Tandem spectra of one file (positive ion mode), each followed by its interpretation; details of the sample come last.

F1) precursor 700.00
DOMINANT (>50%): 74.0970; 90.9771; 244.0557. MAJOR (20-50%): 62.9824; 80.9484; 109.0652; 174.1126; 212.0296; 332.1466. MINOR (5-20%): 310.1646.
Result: Small ions: 174.1126 C8H16NO3+, 109.0652 C7H9O+, 74.0970 C4H12N+. Formula: undetermined. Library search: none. RT = 293 s

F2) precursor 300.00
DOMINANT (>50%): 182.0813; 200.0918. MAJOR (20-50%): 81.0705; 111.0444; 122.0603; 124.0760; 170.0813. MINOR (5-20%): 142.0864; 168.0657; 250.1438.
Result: Small ions: 81.0705 C6H9+. Formula: undetermined. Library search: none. RT = 292 s

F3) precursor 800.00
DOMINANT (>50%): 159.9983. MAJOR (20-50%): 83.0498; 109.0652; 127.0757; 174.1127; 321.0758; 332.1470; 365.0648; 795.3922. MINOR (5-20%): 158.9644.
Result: Small ions: 174.1127 C8H16NO3+, 127.0757 C7H11O2+, 109.0652 C7H9O+, 83.0498 C5H7O+. Formula: undetermined. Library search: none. RT = 293 s

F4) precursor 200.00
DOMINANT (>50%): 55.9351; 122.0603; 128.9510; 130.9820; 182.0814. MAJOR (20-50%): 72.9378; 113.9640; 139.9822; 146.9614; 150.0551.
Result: Reads as inorganic or metal-containing ion. RT = 292 s

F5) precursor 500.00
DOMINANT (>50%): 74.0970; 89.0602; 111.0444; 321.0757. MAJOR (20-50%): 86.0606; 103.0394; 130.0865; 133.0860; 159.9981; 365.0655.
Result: Small ions: 133.0860 C6H13O3+, 130.0865 C6H12NO2+, 111.0444 C6H7O2+, 103.0394 C4H7O3+, 89.0602 C4H9O2+, 86.0606 C4H8NO+, 74.0970 C4H12N+. Possible markers: 133.0860 (polyethylene glycol unit), 89.0602 (polyethylene glycol unit). Formula: undetermined. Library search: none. RT = 293 s

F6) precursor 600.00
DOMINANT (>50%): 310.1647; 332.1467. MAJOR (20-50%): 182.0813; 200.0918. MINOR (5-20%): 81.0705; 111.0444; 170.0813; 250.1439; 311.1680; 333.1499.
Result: Small ions: 170.0813 C8H12NO3+, 111.0444 C6H7O2+, 81.0705 C6H9+. Formula: undetermined. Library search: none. RT = 293 s

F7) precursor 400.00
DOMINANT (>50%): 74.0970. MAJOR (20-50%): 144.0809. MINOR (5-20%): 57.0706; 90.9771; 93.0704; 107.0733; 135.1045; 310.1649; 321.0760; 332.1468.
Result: Reads as iron adduct ion (FeC15H17O7Cl+). A better scan would help confirm this. RT = 292 s

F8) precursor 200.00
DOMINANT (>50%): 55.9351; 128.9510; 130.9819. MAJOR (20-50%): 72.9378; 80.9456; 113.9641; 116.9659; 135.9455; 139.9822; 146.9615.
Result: Reads as inorganic or metal-containing ion. RT = 294 s

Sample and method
Mass spectrometer: Q Exactive HF
Preparation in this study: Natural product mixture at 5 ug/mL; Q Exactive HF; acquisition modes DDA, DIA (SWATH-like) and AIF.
Method: data-independent acquisition (DIA/SWATH), Q Exactive HF
Run type: standard
Dose: 5 ug/mL
Material: mixture of natural product standards
Project: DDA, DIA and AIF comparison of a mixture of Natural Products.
Keywords: DDA MS/MS, DIA, AIF, Natural Products
Repository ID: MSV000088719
